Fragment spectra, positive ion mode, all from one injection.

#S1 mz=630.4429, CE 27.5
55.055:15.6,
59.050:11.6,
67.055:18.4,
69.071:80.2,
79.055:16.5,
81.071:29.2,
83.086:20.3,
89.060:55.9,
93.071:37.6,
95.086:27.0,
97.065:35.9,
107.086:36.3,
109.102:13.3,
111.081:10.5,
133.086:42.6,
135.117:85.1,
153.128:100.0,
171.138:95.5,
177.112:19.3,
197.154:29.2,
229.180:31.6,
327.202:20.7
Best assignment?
By mass alone: 171.138 C10H19O2+, 153.128 C10H17O+, 135.117 C10H15+, 133.086 C6H13O3+, 111.081 C7H11O+, 109.102 C8H13+, 107.086 C8H11+, 97.065 C6H9O+, 95.086 C7H11+, 93.071 C7H9+, 89.060 C4H9O2+, 83.086 C6H11+, 81.071 C6H9+, 79.055 C6H7+. Possible markers: 133.086 (polyethylene glycol unit), 89.060 (polyethylene glycol unit). Tentative formulas, best first: C30H64NO12+ (86% of fragment height).

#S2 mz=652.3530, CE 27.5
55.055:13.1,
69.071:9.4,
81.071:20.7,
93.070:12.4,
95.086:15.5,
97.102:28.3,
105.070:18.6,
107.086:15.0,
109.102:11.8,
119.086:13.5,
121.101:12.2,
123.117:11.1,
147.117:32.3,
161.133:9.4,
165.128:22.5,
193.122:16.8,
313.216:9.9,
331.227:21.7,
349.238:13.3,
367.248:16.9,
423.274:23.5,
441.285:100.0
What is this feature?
By mass alone: 165.128 C11H17O+, 161.133 C12H17+, 147.117 C11H15+, 123.117 C9H15+, 121.101 C9H13+, 119.086 C9H11+, 109.102 C8H13+, 107.086 C8H11+, 105.070 C8H9+, 97.102 C7H13+, 95.086 C7H11+, 93.070 C7H9+, 81.071 C6H9+. Tentative formulas, best first: C30H54NO14+ (96% of fragment height).

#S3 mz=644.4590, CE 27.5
55.055:17.0 "C4H7+",
59.050:15.5 "C3H7O+",
67.055:16.6 "C5H7+",
69.071:76.4 "C5H9+",
79.055:14.9 "C6H7+",
81.071:23.9 "C6H9+",
83.086:17.9 "C6H11+",
89.060:39.8 "C4H9O2+",
93.071:36.9 "C7H9+",
95.086:23.1 "C7H11+",
97.066:31.9 "C6H9O+",
107.086:36.5 "C8H11+",
109.102:18.2 "C8H13+",
133.086:21.9 "C6H13O3+",
135.117:83.2 "C10H15+",
153.128:100.0 "C10H17O+",
171.138:95.6 "C10H19O2+",
177.112:13.6 "C8H17O4+",
197.153:9.9 "C12H21O2+",
229.180:36.4 "C13H25O3+",
283.176:11.0 "C12H27O7+",
287.222:20.2 "C16H31O4+"
Identity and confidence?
Tentative composition C31H66NO12+. This spectrum alone may not be enough to confirm it. (p = 0.67).

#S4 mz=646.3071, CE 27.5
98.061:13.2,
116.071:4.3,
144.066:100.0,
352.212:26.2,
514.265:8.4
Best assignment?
Tentative formulas, best first: C30H48NO14+ (93% of fragment height). Under C30H48NO14+: fragment formulas: 514.265 C25H40NO10+, 352.212 C19H30NO5+.

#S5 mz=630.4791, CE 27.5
57.071:61.6 "C4H9+",
59.050:14.4 "C3H7O+",
71.086:57.4 "C5H11+",
85.102:54.8 "C6H13+",
87.045:12.7 "C4H7O2+",
89.060:100.0 "C4H9O2+",
99.117:4.4 "C7H15+",
103.076:7.2 "C5H11O2+",
117.091:3.7,
131.071:5.1 "C6H11O3+",
133.086:71.3 "C6H13O3+",
141.164:6.1 "C10H21+",
175.097:5.0 "C8H15O4+",
177.112:32.3 "C8H17O4+",
199.206:7.6 "C13H27O+",
221.138:8.9 "C10H21O5+",
243.233:5.4 "C15H31O2+",
415.254:18.4 "C18H39O10+",
455.285:4.9,
613.452:3.7,
630.480:7.5 "C31H68NO11+ precursor"
Annotation?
Tentatively CCCCCCCCCCCOCCOCCOCCOCCOCCOCCOCCOCCOCCOCCO or a related isomer (C31H64O11, [M+NH4]+). (p = 0.59).
Possible structures for C31H64O11 [M+NH4]+ (probability): CCCCCCCCCCCOCCOCCOCCOCCOCCOCCOCCOCCOCCOCCO 0.59; other 0.41

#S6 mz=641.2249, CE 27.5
422.138:6.6,
423.148:3.0,
435.147:3.8,
436.155:5.6 "C28H22NO4+",
437.164:8.9 "C28H23NO4+•",
451.187:4.0 "C25H27N2O6+",
464.146:3.6 "C24H22N3O7+",
465.155:3.3,
479.173:3.8 "C28H23N4O4+",
493.193:6.6,
495.165:6.0 "C27H27O9+",
508.174:8.3,
509.184:6.2 "C29H25N4O5+",
512.170:6.2 "C30H26NO7+",
521.183:12.7,
522.161:3.4,
522.188:3.3,
553.209:4.4 "C31H29N4O6+ (C3H4O3 lost)",
581.204:61.8 "C32H29N4O7+ (C2H4O2 lost)",
599.214:9.2 "C32H31N4O8+ (C2H2O lost)",
622.229:5.5,
641.224:100.0 "C34H33N4O9+ precursor"
Annotation?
C34H33N4O9+; most likely C34H32N4O9 as [M+H]+. No structure assigned. (p = 0.72).

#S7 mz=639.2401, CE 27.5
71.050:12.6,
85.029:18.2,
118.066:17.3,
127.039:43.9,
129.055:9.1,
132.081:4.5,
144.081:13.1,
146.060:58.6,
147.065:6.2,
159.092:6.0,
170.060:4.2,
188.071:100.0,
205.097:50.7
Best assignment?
Tentative formulas, best first: C29H39N2O14+ (91% of fragment height). Under C29H39N2O14+: fragment formulas: 205.097 C11H13N2O2+, 188.071 C11H10NO2+, 170.060 C11H8NO+, 159.092 C10H11N2+, 146.060 C9H8NO+, 144.081 C10H10N+, 132.081 C9H10N+, 129.055 C6H9O3+, 127.039 C6H7O3+, 118.066 C8H8N+, 85.029 C4H5O2+, 71.050 C4H7O+.

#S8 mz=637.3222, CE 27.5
55.055:25.2 "C4H7+",
67.055:27.2 "C5H7+",
69.034:21.8 "C4H5O+",
79.055:38.6 "C6H7+",
81.034:100.0 "C5H5O+",
81.071:30.1 "C6H9+",
83.050:25.3 "C5H7O+",
83.086:22.9 "C6H11+",
85.029:21.7 "C4H5O2+",
91.055:32.6 "C7H7+",
93.070:29.3 "C7H9+",
95.050:24.3 "C6H7O+",
97.029:20.2 "C5H5O2+",
107.086:20.0 "C8H11+",
109.029:20.9 "C6H5O2+",
111.081:18.6 "C7H11O+",
119.086:18.9 "C9H11+",
163.112:18.9 "C11H15O+",
193.123:27.1 "C12H17O2+",
211.133:41.4 "C12H19O3+",
493.280:22.7 "C27H41O8+",
637.322:89.4 "C33H49O12+ precursor"
What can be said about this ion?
Tentative composition C33H49O12+. (p = 0.56).

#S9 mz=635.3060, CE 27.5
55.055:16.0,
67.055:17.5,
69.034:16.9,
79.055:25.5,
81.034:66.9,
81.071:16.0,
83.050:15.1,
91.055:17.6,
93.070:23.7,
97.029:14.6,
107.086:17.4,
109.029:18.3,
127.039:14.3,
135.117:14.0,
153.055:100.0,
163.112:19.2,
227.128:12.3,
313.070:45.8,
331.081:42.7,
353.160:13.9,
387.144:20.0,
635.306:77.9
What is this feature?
Tentative formulas, best first: C33H47O12+ (87% of fragment height). If right, neutral C33H46O12, [M+H]+. Under C33H47O12+: fragment formulas: 387.144 C21H23O7+, 353.160 C18H25O7+, 331.081 C17H15O7+, 313.070 C17H13O6+, 227.128 C12H19O4+, 163.112 C11H15O+, 153.055 C8H9O3+, 135.117 C10H15+, 127.039 C6H7O3+, 109.029 C6H5O2+, 107.086 C8H11+, 97.029 C5H5O2+, 93.070 C7H9+, 91.055 C7H7+, 83.050 C5H7O+, 81.071 C6H9+, 81.034 C5H5O+, 79.055 C6H7+, 69.034 C4H5O+, 67.055 C5H7+, 55.055 C4H7+.

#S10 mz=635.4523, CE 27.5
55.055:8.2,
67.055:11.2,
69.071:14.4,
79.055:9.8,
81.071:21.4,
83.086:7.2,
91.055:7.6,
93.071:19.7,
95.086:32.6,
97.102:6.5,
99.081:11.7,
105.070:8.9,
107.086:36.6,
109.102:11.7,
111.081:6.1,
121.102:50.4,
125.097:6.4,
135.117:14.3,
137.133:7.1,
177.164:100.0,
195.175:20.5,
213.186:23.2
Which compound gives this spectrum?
Tentative formulas, best first: C37H63O8+ (83% of fragment height). If right, neutral C37H62O8, [M+H]+. Under C37H63O8+: fragments: 213.186 C13H25O2+, 195.175 C13H23O+, 177.164 C13H21+, 137.133 C10H17+, 135.117 C10H15+, 125.097 C8H13O+, 121.102 C9H13+, 111.081 C7H11O+, 109.102 C8H13+, 107.086 C8H11+, 105.070 C8H9+, 99.081 C6H11O+, 97.102 C7H13+, 95.086 C7H11+, 93.071 C7H9+, 91.055 C7H7+, 83.086 C6H11+, 81.071 C6H9+, 79.055 C6H7+, 69.071 C5H9+, 67.055 C5H7+, 55.055 C4H7+. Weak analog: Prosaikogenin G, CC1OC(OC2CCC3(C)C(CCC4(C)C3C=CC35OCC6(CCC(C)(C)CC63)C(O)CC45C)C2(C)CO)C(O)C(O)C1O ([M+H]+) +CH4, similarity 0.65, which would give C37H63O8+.

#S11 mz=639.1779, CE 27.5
57.034:5.6 "C3H5O+",
69.034:3.5,
81.034:5.0 "C5H5O+",
85.029:3.4,
87.008:7.5 "C3H3O3+",
109.029:6.0 "C6H5O2+",
127.039:100.0 "C6H7O3+",
143.034:6.8 "C6H7O4+",
161.045:3.4,
203.055:3.3,
287.077:3.3,
305.087:13.8 "C12H17O9+"
Best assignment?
Tentative composition C25H35O19+. (p = 0.80).

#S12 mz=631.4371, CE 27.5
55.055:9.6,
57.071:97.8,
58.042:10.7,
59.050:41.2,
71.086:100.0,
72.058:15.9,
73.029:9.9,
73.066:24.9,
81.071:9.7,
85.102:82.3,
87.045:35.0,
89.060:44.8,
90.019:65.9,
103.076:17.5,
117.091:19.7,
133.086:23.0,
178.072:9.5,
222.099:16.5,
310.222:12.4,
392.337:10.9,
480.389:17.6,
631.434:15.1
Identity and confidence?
By mass alone: 133.086 C6H13O3+, 117.091 C6H13O2+, 103.076 C5H11O2+, 89.060 C4H9O2+, 87.045 C4H7O2+, 85.102 C6H13+, 81.071 C6H9+, 73.029 C3H5O2+. Possible markers: 133.086 (polyethylene glycol unit), 89.060 (polyethylene glycol unit).

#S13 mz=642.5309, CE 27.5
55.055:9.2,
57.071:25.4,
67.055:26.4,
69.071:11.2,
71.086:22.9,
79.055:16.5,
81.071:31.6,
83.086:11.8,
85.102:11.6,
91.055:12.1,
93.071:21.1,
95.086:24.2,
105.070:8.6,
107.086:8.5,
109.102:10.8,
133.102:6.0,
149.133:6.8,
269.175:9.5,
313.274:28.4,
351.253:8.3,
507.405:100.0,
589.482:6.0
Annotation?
By mass alone: 149.133 C11H17+, 133.102 C10H13+, 109.102 C8H13+, 107.086 C8H11+, 105.070 C8H9+, 95.086 C7H11+, 93.071 C7H9+, 91.055 C7H7+, 85.102 C6H13+, 83.086 C6H11+, 81.071 C6H9+.

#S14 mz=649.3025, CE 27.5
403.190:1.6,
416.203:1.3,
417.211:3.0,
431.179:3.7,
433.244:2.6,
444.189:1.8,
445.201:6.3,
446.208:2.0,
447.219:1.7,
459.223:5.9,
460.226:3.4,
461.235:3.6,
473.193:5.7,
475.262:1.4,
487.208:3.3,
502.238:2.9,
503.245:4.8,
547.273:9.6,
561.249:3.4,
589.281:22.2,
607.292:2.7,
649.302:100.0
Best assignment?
Mass differences fit C2H2O to 607.292, C2H4O2 to 589.281, C6H10O4 to 503.245.

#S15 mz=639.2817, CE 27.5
407.184:2.0 "C23H25N3O4+•",
421.205:5.2 "C29H27NO2+•",
435.173:2.3,
436.230:2.2,
448.187:2.2 "C25H26N3O5+",
449.198:8.8,
450.205:2.5,
463.217:4.9 "C34H27N2+",
464.222:5.3 "C31H30NO3+",
475.217:2.1 "C35H27N2+",
477.188:5.4,
523.231:2.6 "C28H33N3O7+•",
535.235:3.2 "C32H31N4O4+",
551.267:2.7 "C33H35N4O4+ (C3H4O3 lost)",
561.250:4.2 "C34H33N4O4+ (C2H6O3 lost)",
564.238:5.2,
565.246:2.3 "C33H33N4O5+ (C3H6O2 lost)",
579.261:7.2 "C34H35N4O5+ (C2H4O2 lost)",
595.258:2.2,
621.271:3.7 "C36H37N4O6+ (H2O lost)",
624.258:5.1 "C35H36N4O7+•",
639.282:100.0 "C36H39N4O7+ precursor"
What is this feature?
C36H39N4O7+; most likely C36H38N4O7 as [M+H]+. No structure assigned. Likely class: Tetrapyrroles and derivatives. (p = 0.81).

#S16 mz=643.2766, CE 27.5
55.055:10.2 "C4H7+",
57.071:22.9 "C4H9+",
59.050:11.9 "C3H7O+",
67.055:21.0 "C5H7+",
71.086:21.6 "C5H11+",
79.055:14.3 "C6H7+",
81.071:18.1 "C6H9+",
85.102:11.9 "C6H13+",
91.055:11.7 "C7H7+",
93.071:15.3 "C7H9+",
95.086:13.6 "C7H11+",
291.195:17.8 "C16H25N3O2+•",
335.259:13.4,
423.218:10.3,
497.254:10.2,
539.265:33.2,
567.260:26.3 "C33H35N4O5+ (C2H4O3 lost)",
583.256:15.3 "C33H35N4O6+ (C2H4O2 lost)",
599.287:100.0 "C34H39N4O6+ (CO2 lost)",
611.251:31.3 "C34H35N4O7+ (CH4O lost)",
625.449:16.2,
643.273:26.2 "C35H39N4O8+ precursor"
Identity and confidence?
Tentative composition C35H39N4O8+. This spectrum alone may not be enough to confirm it. (p = 0.54).

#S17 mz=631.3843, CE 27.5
81.071:34.4 "C6H9+",
93.070:29.3 "C7H9+",
95.086:69.1 "C7H11+",
105.070:37.3 "C8H9+",
107.086:49.9 "C8H11+",
109.102:40.9 "C8H13+",
119.086:66.8 "C9H11+",
121.102:37.9 "C9H13+",
133.101:38.8 "C10H13+",
135.117:26.5 "C10H15+",
145.101:43.1 "C11H13+",
147.117:49.6 "C11H15+",
159.117:44.3 "C12H15+",
161.133:46.4 "C12H17+",
173.133:36.1 "C13H17+",
187.148:34.3 "C14H19+",
189.164:44.4 "C14H21+",
191.180:42.4 "C14H23+",
201.164:55.7 "C15H21+",
203.180:41.1 "C15H23+",
247.169:36.9 "C16H23O2+",
437.342:100.0 "C30H45O2+"
Best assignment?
Tentatively CC1(C)CC(O)C2(C(=O)O)CCC3(C)C(=CCC4C5(C)CCC(OC6OC(C(=O)O)C(O)C(O)C6O)C(C)(C)C5CCC43C)C2C1 or a related isomer (C36H56O10, [M+H-H2O]+). (p = 0.51).

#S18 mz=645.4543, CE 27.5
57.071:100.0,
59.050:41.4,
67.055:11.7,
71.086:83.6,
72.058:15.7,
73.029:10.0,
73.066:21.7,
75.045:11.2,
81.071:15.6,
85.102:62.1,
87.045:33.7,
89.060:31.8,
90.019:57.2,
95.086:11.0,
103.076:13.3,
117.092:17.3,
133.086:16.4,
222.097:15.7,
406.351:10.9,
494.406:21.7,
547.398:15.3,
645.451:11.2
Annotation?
By mass alone: 133.086 C6H13O3+, 117.092 C6H13O2+, 103.076 C5H11O2+, 95.086 C7H11+, 89.060 C4H9O2+, 85.102 C6H13+, 75.045 C3H7O2+, 73.066 C4H9O+, 73.029 C3H5O2+, 67.055 C5H7+. Possible markers: 133.086 (polyethylene glycol unit), 89.060 (polyethylene glycol unit).

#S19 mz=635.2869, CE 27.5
403.192:3.9,
417.214:5.3 "C21H29N4O5+",
419.224:4.3 "C28H27N4+",
430.175:3.4,
431.182:7.8 "C34H23+",
433.243:4.6,
444.193:3.0 "C26H26N3O4+",
445.201:11.7 "C28H29O5+",
446.208:3.4 "C26H28N3O4+",
447.217:4.1,
459.219:9.8,
460.226:10.1,
461.235:8.1,
505.219:2.9,
519.233:4.1 "C36H29N3O+•",
531.238:2.7 "C30H33N3O6+•",
547.271:20.0 "C34H35N4O3+ (C3H4O3 lost)",
577.245:2.8 "C34H33N4O5+ (C3H6O lost)",
591.259:3.2 "C35H35N4O5+ (C2H4O lost)",
606.284:13.6 "C36H38N4O5+•",
607.292:25.1 "C36H39N4O5+ (CO lost)",
635.287:100.0 "C37H39N4O6+ precursor"
Identity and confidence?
C37H39N4O6+; most likely C37H38N4O6 as [M+H]+. No structure assigned. (p = 0.76).

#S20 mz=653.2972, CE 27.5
391.191:4.2,
405.208:7.8,
406.216:5.8,
419.230:2.0 "C21H31N4O5+",
420.231:4.8,
421.239:10.3,
433.195:3.1 "C34H25+",
436.188:2.0 "C24H26N3O5+",
450.204:2.0 "C25H28N3O5+",
460.230:2.0 "C32H30NO2+",
465.229:34.6,
479.244:6.6,
480.254:3.5 "C32H34NO3+",
488.221:4.1,
503.245:39.4,
507.279:2.9,
535.271:27.2,
551.265:4.5 "C33H35N4O4+",
579.261:30.9 "C34H35N4O5+ (C3H6O2 lost)",
594.284:10.9,
621.271:6.9 "C36H37N4O6+ (CH4O lost)",
653.297:100.0 "C37H41N4O7+ precursor"
Annotation?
C37H41N4O7+; most likely C37H40N4O7 as [M+H]+. No structure assigned. (p = 0.74).
Possible structures for C37H40N4O7 [M+H]+ (probability): C=Cc1c2[nH]c(c1C)C=C1N=C(C(=C(O)C(=O)OC)C3=NC(=CC4=NC(=C2)C(C)=C4CC)C(C)=C3C(=O)OC)C(CCC(=O)OC)C1C 0.07; C=Cc1c(C)c2cc3nc(c4c5nc(cc6[nH]c(cc1[nH]2)c(C)c6CC)C(C)=C5C(=O)OC4(OC)C(=O)OC)C(CCC(=O)OC)C3C 0.04; other 0.89

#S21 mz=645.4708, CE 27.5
50.940:1.2,
57.071:3.4 "C4H9+",
64.059:1.1,
67.055:2.9 "C5H7+",
69.071:1.7 "C5H9+",
71.086:2.1 "C5H11+",
79.055:2.0 "C6H7+",
81.071:1.5 "C6H9+",
93.071:1.2 "C7H9+",
95.086:2.0 "C7H11+",
98.939:1.2,
105.070:1.9 "C8H9+",
109.102:1.6 "C8H13+",
123.118:1.3,
126.039:1.2,
266.743:1.4,
303.159:1.4 "C18H23O4+",
313.273:1.4 "C19H37O3+",
333.204:8.0 "C18H30NaO4+",
389.232:5.3 "C21H34NaO5+",
645.470:100.0 "C37H66NaO7+ precursor"
Annotation?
C37H66NaO7+; most likely C37H66O7 as [M+Na]+. No structure assigned. (p = 0.70).

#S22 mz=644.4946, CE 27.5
57.071:100.0 "C4H9+",
59.050:29.7 "C3H7O+",
71.086:97.4 "C5H11+",
83.086:5.0 "C6H11+",
85.102:93.5 "C6H13+",
87.045:10.5 "C4H7O2+",
89.060:77.5 "C4H9O2+",
99.117:10.8 "C7H15+",
117.091:6.2 "C6H13O2+",
131.071:3.9,
133.086:57.3 "C6H13O3+",
141.164:12.0 "C10H21+",
175.097:3.7,
177.112:24.4 "C8H17O4+",
199.206:26.2 "C13H27O+",
221.138:5.4 "C10H21O5+",
257.248:11.5 "C16H33O2+",
265.164:3.4,
371.228:20.6 "C16H35O9+",
411.259:4.2,
429.266:3.3,
644.493:6.2 "C32H70NO11+ precursor"
What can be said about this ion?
Tentatively CCCCCCCCCCCCOCCOCCOCCOCCOCCOCCOCCOCCOCCOCCO or a related isomer (C32H66O11, [M+NH4]+). Likely class: Organooxygen compounds. (p = 0.51).
Possible structures for C32H66O11 [M+NH4]+ (probability): CCCCCCCCCCCCOCCOCCOCCOCCOCCOCCOCCOCCOCCOCCO 0.51; other 0.49
